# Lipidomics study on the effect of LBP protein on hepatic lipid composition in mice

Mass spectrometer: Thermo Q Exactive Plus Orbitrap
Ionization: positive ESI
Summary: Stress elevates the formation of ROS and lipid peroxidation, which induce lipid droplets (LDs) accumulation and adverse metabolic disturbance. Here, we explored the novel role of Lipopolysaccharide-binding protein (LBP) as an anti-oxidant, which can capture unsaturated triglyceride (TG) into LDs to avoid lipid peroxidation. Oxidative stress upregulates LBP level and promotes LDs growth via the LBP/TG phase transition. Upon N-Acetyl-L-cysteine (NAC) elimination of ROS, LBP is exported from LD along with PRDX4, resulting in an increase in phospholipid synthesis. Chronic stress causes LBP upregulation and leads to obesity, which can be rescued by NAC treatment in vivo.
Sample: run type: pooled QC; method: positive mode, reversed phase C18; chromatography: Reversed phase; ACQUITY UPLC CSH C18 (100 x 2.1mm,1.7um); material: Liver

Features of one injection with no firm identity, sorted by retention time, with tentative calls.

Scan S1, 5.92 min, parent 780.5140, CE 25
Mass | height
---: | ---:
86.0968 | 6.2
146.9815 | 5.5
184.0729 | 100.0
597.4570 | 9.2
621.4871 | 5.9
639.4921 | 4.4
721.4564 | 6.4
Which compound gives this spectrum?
Tentative composition C43H75NO9P+. Class: Glycerophospholipids. Estimated probability 0.68.
Assigned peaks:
- 86.0968: C5H12N+
- 184.0729: C5H15NO4P+
- 639.4921: C41H68O3P+ (loss of C2H7NO6)

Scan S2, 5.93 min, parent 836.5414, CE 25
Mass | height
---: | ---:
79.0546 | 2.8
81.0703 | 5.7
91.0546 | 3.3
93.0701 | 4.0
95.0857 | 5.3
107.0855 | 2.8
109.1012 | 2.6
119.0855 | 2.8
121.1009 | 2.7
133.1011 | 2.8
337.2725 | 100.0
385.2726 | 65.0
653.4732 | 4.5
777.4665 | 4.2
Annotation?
The ion is C46H79NO10P+.

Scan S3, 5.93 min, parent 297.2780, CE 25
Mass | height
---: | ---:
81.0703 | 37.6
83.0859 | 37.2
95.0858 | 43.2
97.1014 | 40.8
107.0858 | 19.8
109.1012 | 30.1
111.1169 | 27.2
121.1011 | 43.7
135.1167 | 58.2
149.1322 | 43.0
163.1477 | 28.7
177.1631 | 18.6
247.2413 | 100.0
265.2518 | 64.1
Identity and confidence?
The ion is C19H37O2+. Class: Fatty Acyls. Estimated probability 1.00.
Assigned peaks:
- 81.0703: C6H9+
- 83.0859: C6H11+
- 95.0858: C7H11+
- 97.1014: C7H13+
- 107.0858: C8H11+ (loss of C11H26O2)
- 109.1012: C8H13+ (loss of C11H24O2)
- 111.1169: C8H15+ (loss of C11H22O2)
- 121.1011: C9H13+ (loss of C10H24O2)
- 135.1167: C10H15+ (loss of C9H22O2)
- 149.1322: C11H17+ (loss of C8H20O2)
- 163.1477: C12H19+ (loss of C7H18O2)

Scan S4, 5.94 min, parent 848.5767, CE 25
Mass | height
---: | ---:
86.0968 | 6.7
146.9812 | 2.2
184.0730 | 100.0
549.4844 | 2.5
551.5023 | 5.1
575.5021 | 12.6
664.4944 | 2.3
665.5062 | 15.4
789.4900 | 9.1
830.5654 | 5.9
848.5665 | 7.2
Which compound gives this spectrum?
Tentative composition C46H84NNaO9P+. This ion alone may not settle the call. Estimated probability 0.74.
Assigned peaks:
- 86.0968: C5H12N+
- 830.5654: C46H82NNaO8P+ (loss of H2O)

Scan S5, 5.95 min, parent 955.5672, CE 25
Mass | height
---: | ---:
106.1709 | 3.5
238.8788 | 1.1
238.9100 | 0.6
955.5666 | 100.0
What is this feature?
Tentative composition C56H84KO10+. This ion alone may not settle the call.

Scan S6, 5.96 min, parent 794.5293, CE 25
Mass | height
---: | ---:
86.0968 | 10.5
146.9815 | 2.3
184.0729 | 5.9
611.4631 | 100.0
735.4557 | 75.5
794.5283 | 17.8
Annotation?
Ion C42H78NNaO9P+, likely [M+Na]+ of C42H78NO9P; structure open. Estimated probability 0.73.
Assigned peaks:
- 86.0968: C5H12N+
- 735.4557: C39H69NaO9P+ (loss of C3H9N)
- 794.5283: precursor

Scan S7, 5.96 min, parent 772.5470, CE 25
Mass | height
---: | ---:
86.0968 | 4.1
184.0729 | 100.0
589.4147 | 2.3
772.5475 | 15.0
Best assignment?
Likely the lipid PC 34:3;O (C42H78NO9P, [M+H]+). Estimated probability 0.87.
Assigned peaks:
- 86.0968: C5H12N+
- 184.0729: C5H15NO4P+
- 772.5475: precursor

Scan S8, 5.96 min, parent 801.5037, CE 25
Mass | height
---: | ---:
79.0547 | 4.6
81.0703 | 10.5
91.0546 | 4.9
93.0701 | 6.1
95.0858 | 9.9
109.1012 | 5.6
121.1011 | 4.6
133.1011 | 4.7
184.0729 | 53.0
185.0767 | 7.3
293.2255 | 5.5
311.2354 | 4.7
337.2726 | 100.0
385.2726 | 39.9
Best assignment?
Fragments with one fitting formula: 109.1012 C8H13+, 95.0858 C7H11+, 93.0701 C7H9+, 81.0703 C6H9+. No confident formula. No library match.

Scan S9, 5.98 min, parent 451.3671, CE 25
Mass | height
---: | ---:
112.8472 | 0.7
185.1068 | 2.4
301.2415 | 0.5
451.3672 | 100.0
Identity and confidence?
Tentative composition C30H47N2O+. Class: Benzene and substituted derivatives. Estimated probability 0.73.
Assigned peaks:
- 185.1068: C12H13N2+
- 301.2415: C20H31NO+•
- 451.3672: precursor

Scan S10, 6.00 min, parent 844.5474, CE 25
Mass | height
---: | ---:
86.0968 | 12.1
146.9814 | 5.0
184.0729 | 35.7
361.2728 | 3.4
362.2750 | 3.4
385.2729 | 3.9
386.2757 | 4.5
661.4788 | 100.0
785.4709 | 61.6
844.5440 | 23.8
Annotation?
Likely the lipid PC 38:6;O (C46H80NO9P, [M+Na]+). Estimated probability 0.79.
Assigned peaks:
- 86.0968: C5H12N+
- 146.9814: C2H5NaO4P+
- 785.4709: C43H71NaO9P+ (loss of C3H9N)
- 844.5440: precursor

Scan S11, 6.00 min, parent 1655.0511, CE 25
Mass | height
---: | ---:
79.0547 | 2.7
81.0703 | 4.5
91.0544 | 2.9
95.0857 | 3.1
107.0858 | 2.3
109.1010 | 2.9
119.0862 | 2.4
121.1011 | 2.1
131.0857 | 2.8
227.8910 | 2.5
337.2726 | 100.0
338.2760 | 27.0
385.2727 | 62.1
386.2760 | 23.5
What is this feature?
Tentative composition C92H154NO20P2+. This ion alone may not settle the call.

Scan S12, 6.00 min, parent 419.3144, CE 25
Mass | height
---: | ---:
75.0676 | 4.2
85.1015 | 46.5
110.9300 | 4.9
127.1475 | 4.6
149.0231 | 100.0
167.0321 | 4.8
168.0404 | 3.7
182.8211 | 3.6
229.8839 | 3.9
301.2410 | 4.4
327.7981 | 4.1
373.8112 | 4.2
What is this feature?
[M+H]+ of C26H42O4; a weak lead is Diisononyl phthalate, CC(C)CCCCCCOC(=O)c1ccccc1C(=O)OCCCCCCC(C)C or something close to it. Class: Benzene and substituted derivatives. This scan alone may not settle the call. Estimated probability 0.60.
Assigned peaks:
- 85.1015: C6H13+
- 127.1475: C9H19+
- 149.0231: C8H5O3+
Candidates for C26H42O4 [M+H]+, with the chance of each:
- 0.60 Diisononyl phthalate, CC(C)CCCCCCOC(=O)c1ccccc1C(=O)OCCCCCCC(C)C
- 0.03 Bis(3,5,5-trimethylhexyl) phthalate, CC(CCOC(=O)c1ccccc1C(=O)OCCC(C)CC(C)(C)C)CC(C)(C)C
- 0.37 something else

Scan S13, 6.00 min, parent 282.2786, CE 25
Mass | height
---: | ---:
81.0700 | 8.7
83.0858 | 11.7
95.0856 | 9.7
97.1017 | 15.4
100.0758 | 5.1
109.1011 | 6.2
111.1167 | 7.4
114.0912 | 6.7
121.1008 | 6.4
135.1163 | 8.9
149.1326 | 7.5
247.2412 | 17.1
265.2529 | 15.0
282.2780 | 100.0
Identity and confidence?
The ion is C18H36NO+. Class: Fatty Acyls. Estimated probability 1.00.
Assigned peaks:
- 81.0700: C6H9+
- 83.0858: C6H11+ (loss of C12H25NO)
- 95.0856: C7H11+ (loss of C11H25NO)
- 97.1017: C7H13+ (loss of C11H23NO)
- 100.0758: C5H10NO+ (loss of C13H26)
- 109.1011: C8H13+ (loss of C10H23NO)
- 111.1167: C8H15+ (loss of C10H21NO)
- 114.0912: C6H12NO+ (loss of C12H24)
- 121.1008: C9H13+ (loss of C9H23NO)
- 135.1163: C10H15+ (loss of C8H21NO)
- 149.1326: C11H17+ (loss of C7H19NO)
- 265.2529: C18H33O+ (loss of NH3)
- 282.2780: precursor

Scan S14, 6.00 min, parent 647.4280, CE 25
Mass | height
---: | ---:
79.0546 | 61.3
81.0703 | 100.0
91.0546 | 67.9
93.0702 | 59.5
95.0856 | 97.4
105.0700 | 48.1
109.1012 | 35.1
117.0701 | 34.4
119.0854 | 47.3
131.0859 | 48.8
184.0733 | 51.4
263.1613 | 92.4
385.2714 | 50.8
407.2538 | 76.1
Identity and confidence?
Fragments with one fitting formula: 131.0859 C10H11+, 119.0854 C9H11+, 117.0701 C9H9+, 109.1012 C8H13+, 105.0700 C8H9+, 95.0856 C7H11+, 93.0702 C7H9+, 91.0546 C7H7+, 81.0703 C6H9+, 79.0546 C6H7+. Commonly read as 91.0546 (benzyl or tropylium), though other structures fit. No confident formula. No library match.

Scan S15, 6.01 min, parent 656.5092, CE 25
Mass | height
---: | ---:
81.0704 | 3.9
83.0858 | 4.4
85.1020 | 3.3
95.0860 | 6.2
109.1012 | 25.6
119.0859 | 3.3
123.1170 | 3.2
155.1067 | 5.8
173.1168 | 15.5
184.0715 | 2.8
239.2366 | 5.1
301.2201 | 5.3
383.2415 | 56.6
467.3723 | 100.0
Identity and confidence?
Tentative composition C37H70NO8+.
Assigned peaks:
- 83.0858: C6H11+
- 95.0860: C7H11+
- 109.1012: C8H13+
- 155.1067: C9H15O2+
- 173.1168: C9H17O3+
- 239.2366: C16H31O+
- 467.3723: C28H51O5+ (loss of C9H19NO3)

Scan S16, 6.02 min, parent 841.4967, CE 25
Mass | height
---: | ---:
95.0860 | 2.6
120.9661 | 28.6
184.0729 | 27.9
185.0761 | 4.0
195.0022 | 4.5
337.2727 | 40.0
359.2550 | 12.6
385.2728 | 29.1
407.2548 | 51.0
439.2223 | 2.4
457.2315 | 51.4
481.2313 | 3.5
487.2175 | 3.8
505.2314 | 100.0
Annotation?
Tentative composition C46H75NaO10P+.
Assigned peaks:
- 184.0729: C9H12O4+•
- 337.2727: C19H38NaO3+
- 359.2550: C21H36NaO3+
- 505.2314: C25H39NaO7P+

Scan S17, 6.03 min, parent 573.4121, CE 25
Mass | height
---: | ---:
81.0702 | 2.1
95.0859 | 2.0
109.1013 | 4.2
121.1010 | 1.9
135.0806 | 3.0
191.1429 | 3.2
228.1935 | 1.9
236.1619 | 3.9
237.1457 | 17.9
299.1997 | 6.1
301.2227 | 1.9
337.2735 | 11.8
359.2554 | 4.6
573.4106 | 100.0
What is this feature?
Tentative composition C30H62KO7+. This ion alone may not settle the call.

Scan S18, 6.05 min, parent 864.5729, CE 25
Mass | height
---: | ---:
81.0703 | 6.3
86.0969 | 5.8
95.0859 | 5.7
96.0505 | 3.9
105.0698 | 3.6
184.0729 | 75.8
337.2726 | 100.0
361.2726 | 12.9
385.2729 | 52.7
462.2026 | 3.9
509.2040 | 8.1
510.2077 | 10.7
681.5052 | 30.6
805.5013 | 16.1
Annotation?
Precursor loses C3H9N to 805.5013. Fragments with one fitting formula: 95.0859 C7H11+, 86.0969 C5H12N+, 81.0703 C6H9+. No confident formula. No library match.

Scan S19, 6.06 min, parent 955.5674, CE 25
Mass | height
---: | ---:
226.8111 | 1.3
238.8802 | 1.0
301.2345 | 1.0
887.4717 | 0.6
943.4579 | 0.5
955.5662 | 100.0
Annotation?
Tentative composition C56H84KO10+. This ion alone may not settle the call.

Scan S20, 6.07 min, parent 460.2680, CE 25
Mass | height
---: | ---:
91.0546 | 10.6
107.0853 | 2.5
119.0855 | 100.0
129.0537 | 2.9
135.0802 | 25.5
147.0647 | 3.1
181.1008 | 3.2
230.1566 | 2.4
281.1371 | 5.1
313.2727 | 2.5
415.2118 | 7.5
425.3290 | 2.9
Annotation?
Fragments with one fitting formula: 119.0855 C9H11+, 91.0546 C7H7+. No confident formula. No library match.

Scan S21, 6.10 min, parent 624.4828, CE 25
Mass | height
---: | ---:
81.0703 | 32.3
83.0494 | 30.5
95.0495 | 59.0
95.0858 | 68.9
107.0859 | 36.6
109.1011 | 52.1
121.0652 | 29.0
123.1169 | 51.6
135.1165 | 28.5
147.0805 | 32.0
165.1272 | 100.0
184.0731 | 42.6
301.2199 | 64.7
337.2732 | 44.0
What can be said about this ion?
Fragments with one fitting formula: 135.1165 C10H15+, 123.1169 C9H15+, 121.0652 C8H9O+, 109.1011 C8H13+, 107.0859 C8H11+, 95.0858 C7H11+, 95.0495 C6H7O+, 83.0494 C5H7O+, 81.0703 C6H9+. No confident formula. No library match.

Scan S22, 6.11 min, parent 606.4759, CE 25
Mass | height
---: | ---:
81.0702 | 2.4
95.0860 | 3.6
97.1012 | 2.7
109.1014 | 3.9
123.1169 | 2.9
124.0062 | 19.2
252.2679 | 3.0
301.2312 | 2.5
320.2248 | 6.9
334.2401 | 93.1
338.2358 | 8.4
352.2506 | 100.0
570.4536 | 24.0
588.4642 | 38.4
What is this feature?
Ion C33H68NO6S+, likely [M+H]+ of C33H67NO6S; structure open. Estimated probability 0.85.
Assigned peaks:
- 124.0062: C2H6NO3S+
- 320.2248: C16H34NO3S+
- 338.2358: C16H36NO4S+
- 352.2506: C17H38NO4S+
- 570.4536: C33H64NO4S+ (loss of 2 H2O)
- 588.4642: C33H66NO5S+ (loss of H2O)
Candidates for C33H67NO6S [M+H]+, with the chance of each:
- 0.07 CC(C)CCCCCCCCCCCC(O)C(=O)NC(CS(=O)(=O)O)C(O)CCCCCCCCCCCC(C)C (in silico)
- 0.04 CCCCCCCCCCCCCCC(O)C(=O)NC(CS(=O)(=O)O)C(O)CCCCCCCCCCCCCC
- 0.89 something else

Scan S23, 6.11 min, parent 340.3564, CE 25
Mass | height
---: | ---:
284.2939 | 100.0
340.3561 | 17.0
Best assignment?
The ion is C22H46NO+. This scan alone may not settle the call.

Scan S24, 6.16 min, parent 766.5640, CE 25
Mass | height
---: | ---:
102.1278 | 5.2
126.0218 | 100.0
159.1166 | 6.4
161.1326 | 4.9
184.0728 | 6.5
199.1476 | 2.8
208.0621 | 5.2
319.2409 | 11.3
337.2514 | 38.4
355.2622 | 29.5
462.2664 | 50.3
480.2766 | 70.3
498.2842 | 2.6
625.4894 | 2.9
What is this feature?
Fragments with one fitting formula: 159.1166 C12H15+, 102.1278 C6H16N+. No confident formula. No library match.

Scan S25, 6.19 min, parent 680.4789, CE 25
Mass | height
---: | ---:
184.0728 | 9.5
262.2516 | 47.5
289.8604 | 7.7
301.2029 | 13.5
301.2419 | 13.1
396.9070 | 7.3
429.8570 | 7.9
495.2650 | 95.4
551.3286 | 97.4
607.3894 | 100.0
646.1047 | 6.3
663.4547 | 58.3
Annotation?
[M+NH4]+ of C42H63O4P; probably Tris(2,4-di-tert-butylphenyl)phosphate, CC(C)(C)c1ccc(OP(=O)(Oc2ccc(C(C)(C)C)cc2C(C)(C)C)Oc2ccc(C(C)(C)C)cc2C(C)(C)C)c(C(C)(C)C)c1 or a near isomer. Class: Organic phosphoric acids and derivatives. Estimated probability 0.74.
Assigned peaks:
- 184.0728: C5H15NO4P+
- 301.2419: C20H31NO+•
- 495.2650: C30H40O4P+ (loss of C12H27N)
- 551.3286: C34H48O4P+ (loss of C8H19N)
- 607.3894: C38H56O4P+ (loss of C4H11N)
- 663.4547: C42H64O4P+ (loss of NH3)
Candidates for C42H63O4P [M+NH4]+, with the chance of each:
- 0.35 Tris(2,4-di-tert-butylphenyl)phosphate, CC(C)(C)c1ccc(OP(=O)(Oc2ccc(C(C)(C)C)cc2C(C)(C)C)Oc2ccc(C(C)(C)C)cc2C(C)(C)C)c(C(C)(C)C)c1
- 0.04 tris(3,5-ditert-butylphenyl) phosphate, CC(C)(C)c1cc(OP(=O)(Oc2cc(C(C)(C)C)cc(C(C)(C)C)c2)Oc2cc(C(C)(C)C)cc(C(C)(C)C)c2)cc(C(C)(C)C)c1
- 0.61 something else

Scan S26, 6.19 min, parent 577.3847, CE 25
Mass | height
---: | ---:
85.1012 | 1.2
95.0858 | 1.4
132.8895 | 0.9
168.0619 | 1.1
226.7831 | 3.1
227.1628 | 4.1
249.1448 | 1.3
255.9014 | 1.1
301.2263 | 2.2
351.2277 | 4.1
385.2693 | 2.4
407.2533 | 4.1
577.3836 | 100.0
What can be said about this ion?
Fragments with one fitting formula: 95.0858 C7H11+, 85.1012 C6H13+. No confident formula. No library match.

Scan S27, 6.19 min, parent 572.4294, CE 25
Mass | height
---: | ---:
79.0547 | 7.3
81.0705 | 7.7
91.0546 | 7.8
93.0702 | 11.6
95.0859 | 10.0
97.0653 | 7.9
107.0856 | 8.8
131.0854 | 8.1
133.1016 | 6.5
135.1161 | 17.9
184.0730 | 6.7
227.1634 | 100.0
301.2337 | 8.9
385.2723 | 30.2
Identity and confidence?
The ion is C35H58NO5+.

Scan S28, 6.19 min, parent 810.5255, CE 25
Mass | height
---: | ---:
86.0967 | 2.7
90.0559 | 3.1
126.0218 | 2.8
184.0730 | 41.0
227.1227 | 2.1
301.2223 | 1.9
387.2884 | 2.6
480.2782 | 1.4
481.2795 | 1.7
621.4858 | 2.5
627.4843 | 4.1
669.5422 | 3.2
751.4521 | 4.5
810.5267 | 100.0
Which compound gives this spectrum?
Tentative composition C44H77NO10P+. Estimated probability 0.67.
Assigned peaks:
- 86.0967: C5H12N+
- 90.0559: C3H8NO2+
- 184.0730: C5H15NO4P+
- 387.2884: C25H39O3+
- 621.4858: C34H70O7P+ (loss of C10H7NO3)
- 810.5267: precursor
Candidates, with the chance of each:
- 0.05 CCCCCC=CCC1C(=CC2OC2CCCC(=O)OC(COC(=O)CCCCCCCCCCCCCCC)COP(=O)([O-])OCC[N+](C)(C)C)C(=O)CC1O as [M+H-H2O]+
- 0.05 CCCCCC(=O)C=CC=CCCCCCCCC(=O)OC(COC(=O)CCCCCCCCc1oc(CCC)c(C)c1C)COP(=O)([O-])OCC[N+](C)(C)C as [M+H]+
- 0.04 CCCCCC=CCC1C=CC(=O)C1=CC1OC1CCCC(=O)OC(COC(=O)CCCCCCCCCCCCCCC)COP(=O)(O)OCC[N+](C)(C)C as [M]+
- 0.04 CCCCCCCCCCCCCCCC(=O)OCC(COP(=O)([O-])OCC[N+](C)(C)C)OC(=O)CCCC=CCC1C=CC(=O)C1=CC1OC1CCCCC as [M+H]+
- 0.03 PC(DiMe(9,3)/DiMe(9,3)), CCCc1oc(CCCCCCCCC(=O)OCC(COP(=O)(O)OCC[N+](C)(C)C)OC(=O)CCCCCCCCc2oc(CCC)c(C)c2C)c(C)c1C as [M]+
- 0.79 something else

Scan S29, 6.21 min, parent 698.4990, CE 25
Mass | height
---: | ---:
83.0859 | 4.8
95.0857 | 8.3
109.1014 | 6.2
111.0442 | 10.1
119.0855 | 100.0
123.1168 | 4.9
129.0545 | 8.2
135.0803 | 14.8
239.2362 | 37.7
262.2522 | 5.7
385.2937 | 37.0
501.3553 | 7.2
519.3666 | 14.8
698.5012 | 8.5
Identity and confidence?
Fragments with one fitting formula: 119.0855 C9H11+, 111.0442 C6H7O2+, 109.1014 C8H13+, 95.0857 C7H11+. No confident formula. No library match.
